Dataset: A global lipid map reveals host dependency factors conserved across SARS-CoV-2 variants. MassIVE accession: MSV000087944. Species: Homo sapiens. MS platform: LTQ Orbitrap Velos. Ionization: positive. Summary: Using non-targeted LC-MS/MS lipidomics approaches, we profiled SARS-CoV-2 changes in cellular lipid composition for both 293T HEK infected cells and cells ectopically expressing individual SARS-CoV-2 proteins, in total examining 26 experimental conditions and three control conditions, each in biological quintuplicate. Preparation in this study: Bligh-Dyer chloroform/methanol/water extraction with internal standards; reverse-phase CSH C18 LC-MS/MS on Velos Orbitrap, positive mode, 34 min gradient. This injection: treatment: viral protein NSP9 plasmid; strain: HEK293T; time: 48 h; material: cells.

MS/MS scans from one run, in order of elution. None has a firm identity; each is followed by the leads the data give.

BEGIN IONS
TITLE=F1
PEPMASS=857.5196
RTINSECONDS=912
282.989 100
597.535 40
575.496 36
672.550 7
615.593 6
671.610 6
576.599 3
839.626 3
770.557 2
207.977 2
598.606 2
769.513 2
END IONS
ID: Best ion formula, uncertain: C43H79NaO13P+. This scan alone may not settle the call.

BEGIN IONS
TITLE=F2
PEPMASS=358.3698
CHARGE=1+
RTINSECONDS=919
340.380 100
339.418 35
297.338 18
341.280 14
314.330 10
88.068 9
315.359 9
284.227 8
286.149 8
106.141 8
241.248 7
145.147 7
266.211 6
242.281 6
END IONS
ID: Best ion formula, uncertain: C22H48NO2+.

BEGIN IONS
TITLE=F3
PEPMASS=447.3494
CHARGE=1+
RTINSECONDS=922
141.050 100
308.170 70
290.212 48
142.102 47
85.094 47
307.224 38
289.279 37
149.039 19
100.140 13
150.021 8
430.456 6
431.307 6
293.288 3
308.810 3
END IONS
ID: Best ion formula, uncertain: C28H47O4+. This scan alone may not settle the call. Some main peaks are unassigned, so the spectrum may be mixed.

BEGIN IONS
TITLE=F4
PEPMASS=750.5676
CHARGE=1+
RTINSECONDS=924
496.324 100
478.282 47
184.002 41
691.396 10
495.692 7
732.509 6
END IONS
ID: Best ion formula, uncertain: C40H81NO9P+. This scan alone may not settle the call. Some main peaks are unassigned, so the spectrum may be mixed.

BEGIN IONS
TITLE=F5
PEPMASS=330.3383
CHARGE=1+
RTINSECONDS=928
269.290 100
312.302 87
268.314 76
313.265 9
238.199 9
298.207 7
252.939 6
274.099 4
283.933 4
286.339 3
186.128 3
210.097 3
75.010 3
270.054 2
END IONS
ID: Best ion formula, uncertain: C20H44NO2+.

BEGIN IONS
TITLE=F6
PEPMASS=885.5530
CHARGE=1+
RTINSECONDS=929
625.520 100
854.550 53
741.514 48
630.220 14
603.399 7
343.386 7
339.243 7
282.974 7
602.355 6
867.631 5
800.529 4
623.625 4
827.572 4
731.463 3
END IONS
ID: Likely the lipid PI 38:5 (C47H81O13P, [M+H]+).

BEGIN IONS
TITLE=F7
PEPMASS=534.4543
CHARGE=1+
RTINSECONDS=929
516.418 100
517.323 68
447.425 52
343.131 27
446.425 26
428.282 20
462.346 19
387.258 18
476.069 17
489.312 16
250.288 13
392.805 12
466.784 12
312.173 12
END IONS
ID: Best ion formula, uncertain: C33H60NO4+. Some main peaks are unassigned, so the spectrum may be mixed.

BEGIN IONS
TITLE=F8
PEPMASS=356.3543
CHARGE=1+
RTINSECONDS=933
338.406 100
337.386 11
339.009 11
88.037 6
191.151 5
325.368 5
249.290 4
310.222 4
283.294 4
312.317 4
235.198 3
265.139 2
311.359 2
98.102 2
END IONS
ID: Composition C22H46NO2+; not identified further. Some main peaks are unassigned, so the spectrum may be mixed.

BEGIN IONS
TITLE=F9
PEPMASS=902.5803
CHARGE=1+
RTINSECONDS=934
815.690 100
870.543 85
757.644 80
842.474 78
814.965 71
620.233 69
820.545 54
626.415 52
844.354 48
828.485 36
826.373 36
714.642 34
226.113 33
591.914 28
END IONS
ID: Best ion formula, uncertain: C47H85NO13P+. Some main peaks are unassigned, so the spectrum may be mixed.

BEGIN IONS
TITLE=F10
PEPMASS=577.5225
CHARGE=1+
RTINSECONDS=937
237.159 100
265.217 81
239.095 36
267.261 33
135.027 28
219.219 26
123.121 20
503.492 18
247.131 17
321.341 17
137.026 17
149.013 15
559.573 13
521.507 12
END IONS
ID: Composition C37H69O4+; not identified further. This scan alone may not settle the call. Some main peaks are unassigned, so the spectrum may be mixed.

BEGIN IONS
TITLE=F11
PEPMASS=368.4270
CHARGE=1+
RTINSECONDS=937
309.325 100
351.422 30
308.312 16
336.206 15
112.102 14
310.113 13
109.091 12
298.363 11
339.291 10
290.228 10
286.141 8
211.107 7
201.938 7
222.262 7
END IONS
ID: Best ion formula, uncertain: C25H54N+. Some main peaks are unassigned, so the spectrum may be mixed.

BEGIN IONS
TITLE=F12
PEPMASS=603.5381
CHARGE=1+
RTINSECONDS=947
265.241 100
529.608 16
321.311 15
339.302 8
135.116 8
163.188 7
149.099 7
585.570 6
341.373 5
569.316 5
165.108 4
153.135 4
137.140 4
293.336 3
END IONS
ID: Best ion formula, uncertain: C39H71O4+. Some main peaks are unassigned, so the spectrum may be mixed.

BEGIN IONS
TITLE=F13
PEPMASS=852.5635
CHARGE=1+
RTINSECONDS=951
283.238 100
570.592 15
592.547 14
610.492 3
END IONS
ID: Best ion formula, uncertain: C43H83NO13P+. This scan alone may not settle the call. Some main peaks are unassigned, so the spectrum may be mixed.

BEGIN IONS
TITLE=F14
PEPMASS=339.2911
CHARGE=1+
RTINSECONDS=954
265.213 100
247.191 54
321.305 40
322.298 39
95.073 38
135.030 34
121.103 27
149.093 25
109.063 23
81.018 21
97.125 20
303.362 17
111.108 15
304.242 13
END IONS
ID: Best ion formula, uncertain: C21H39O3+. Some main peaks are unassigned, so the spectrum may be mixed.

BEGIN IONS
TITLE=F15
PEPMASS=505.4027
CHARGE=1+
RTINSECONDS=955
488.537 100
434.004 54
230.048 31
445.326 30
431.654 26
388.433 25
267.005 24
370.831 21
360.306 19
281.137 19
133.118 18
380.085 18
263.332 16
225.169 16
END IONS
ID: Best ion formula, uncertain: C30H53N2O4+. This scan alone may not settle the call. Some main peaks are unassigned, so the spectrum may be mixed.

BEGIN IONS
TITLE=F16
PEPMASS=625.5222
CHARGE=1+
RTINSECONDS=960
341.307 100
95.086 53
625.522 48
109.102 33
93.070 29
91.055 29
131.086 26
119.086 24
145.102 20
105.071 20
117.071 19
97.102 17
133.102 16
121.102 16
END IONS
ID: Best ion formula, uncertain: C41H69O4+.

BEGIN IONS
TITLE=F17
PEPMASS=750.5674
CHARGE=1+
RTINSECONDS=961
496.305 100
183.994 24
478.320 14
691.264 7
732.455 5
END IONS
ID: Best ion formula, uncertain: C40H81NO9P+. This scan alone may not settle the call. Estimated probability 0.70.

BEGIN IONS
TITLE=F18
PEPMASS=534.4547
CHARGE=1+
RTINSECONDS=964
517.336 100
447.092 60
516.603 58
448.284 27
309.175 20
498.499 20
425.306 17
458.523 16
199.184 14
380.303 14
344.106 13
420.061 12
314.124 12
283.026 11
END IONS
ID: Best ion formula, uncertain: C33H60NO4+. This scan alone may not settle the call. Some main peaks are unassigned, so the spectrum may be mixed.

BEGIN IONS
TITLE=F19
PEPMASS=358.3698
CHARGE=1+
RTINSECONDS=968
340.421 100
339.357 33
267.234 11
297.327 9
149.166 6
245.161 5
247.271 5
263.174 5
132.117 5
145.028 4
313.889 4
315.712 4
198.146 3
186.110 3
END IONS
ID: Best ion formula, uncertain: C22H48NO2+.

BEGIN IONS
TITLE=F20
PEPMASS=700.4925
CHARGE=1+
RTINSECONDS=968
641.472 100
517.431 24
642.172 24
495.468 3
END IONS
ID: Best ion formula, uncertain: C36H72NNaO8P+. This scan alone may not settle the call.

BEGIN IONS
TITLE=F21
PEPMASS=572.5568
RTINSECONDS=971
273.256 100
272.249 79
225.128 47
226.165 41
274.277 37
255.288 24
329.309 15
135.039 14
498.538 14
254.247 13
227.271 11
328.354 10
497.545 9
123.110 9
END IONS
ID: No confident formula. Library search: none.

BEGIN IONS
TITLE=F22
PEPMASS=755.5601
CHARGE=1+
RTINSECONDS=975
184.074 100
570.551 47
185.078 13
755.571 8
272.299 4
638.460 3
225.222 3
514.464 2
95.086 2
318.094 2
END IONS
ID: Candidate ion formulas, none certain: C45H75N2O7+ (71% of fragment height). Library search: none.

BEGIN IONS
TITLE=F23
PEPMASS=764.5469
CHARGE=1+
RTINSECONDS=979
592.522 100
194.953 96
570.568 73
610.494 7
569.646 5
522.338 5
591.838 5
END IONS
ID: Best ion formula, uncertain: C40H79NO10P+. This scan alone may not settle the call.

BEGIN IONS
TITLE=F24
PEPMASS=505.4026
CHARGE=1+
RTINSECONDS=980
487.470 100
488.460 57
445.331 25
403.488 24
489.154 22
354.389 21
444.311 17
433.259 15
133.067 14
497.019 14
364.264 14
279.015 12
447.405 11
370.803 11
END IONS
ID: Best ion formula, uncertain: C30H53N2O4+. This scan alone may not settle the call. Some main peaks are unassigned, so the spectrum may be mixed.

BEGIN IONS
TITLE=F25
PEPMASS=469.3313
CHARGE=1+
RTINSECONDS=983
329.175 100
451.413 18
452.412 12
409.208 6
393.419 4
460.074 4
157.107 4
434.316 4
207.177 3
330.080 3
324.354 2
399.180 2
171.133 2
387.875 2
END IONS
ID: Best ion formula, uncertain: C28H46NaO4+.

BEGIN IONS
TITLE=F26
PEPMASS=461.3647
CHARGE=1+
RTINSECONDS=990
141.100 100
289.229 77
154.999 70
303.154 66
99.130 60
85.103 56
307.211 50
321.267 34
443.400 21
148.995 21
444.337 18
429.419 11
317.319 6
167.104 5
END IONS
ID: Composition C29H49O4+; not identified further. This scan alone may not settle the call. Some main peaks are unassigned, so the spectrum may be mixed.

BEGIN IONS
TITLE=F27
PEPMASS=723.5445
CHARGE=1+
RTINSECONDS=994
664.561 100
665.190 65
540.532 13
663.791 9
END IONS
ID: Composition C39H77N2NaO6P+; not identified further. This scan alone may not settle the call.

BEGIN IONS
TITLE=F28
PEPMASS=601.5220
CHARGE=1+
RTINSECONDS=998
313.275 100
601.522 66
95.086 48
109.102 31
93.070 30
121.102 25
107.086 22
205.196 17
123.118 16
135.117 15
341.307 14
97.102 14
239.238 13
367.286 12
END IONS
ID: Best ion formula, uncertain: C39H69O4+.

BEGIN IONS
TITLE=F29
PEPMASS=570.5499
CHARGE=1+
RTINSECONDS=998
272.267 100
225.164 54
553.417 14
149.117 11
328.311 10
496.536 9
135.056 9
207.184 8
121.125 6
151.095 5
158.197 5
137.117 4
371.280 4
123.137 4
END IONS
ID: Best ion formula, uncertain: C35H72NO4+. This scan alone may not settle the call. Some main peaks are unassigned, so the spectrum may be mixed.
